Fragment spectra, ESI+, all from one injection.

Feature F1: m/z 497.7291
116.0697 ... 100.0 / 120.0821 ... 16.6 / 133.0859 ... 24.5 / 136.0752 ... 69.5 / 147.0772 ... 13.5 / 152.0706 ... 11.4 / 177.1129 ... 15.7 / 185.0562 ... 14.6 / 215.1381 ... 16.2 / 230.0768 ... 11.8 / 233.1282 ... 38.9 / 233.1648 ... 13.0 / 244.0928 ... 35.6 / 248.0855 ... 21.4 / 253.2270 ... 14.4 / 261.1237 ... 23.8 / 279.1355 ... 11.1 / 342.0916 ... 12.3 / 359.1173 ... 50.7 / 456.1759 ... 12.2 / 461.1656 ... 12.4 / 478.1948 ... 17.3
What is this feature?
Low-mass fragments fit 152.0706 C8H10NO2+, 133.0859 C6H13O3+, 116.0697 C5H10NO2+. Often a marker: 133.0859 (polyethylene glycol unit); isomers are possible. Eluted at 403 s.

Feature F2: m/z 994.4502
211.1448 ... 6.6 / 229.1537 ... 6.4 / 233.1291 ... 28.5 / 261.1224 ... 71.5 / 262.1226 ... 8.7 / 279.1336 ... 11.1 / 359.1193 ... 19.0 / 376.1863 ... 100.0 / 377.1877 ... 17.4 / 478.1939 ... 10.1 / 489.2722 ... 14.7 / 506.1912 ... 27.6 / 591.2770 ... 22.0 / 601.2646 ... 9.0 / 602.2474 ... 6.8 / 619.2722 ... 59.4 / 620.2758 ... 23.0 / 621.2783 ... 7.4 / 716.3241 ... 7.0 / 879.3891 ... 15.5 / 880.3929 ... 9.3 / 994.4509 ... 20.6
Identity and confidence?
Best ion formula, uncertain: C47H64N9O15+. Eluted at 405 s.
Fragment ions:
211.1448: C11H19N2O2+
229.1537: C11H21N2O3+
233.1291: C13H17N2O2+
261.1224: C14H17N2O3+
994.4509: precursor

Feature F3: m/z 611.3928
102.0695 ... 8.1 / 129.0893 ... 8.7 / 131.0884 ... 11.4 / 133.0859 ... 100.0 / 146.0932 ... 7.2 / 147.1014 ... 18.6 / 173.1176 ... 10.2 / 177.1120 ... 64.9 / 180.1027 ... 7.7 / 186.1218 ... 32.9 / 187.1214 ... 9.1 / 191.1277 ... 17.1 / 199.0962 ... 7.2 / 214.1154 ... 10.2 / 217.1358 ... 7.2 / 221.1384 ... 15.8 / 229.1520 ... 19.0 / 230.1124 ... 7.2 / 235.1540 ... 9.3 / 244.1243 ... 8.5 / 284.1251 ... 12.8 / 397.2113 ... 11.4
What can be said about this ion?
Low-mass fragments fit 173.1176 C9H17O3+, 133.0859 C6H13O3+. Often a marker: 133.0859 (polyethylene glycol unit); isomers are possible. Eluted at 406 s.

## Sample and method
Organism: Cutibacterium acnes
Acquired on: maXis
Method: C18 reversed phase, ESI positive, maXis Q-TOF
Medium: BHI liquid medium
Material: culture supernatant XAD16 extract
Strain: KPA171202
Treatment: monoculture
Setting: anaerobic culture
Dataset: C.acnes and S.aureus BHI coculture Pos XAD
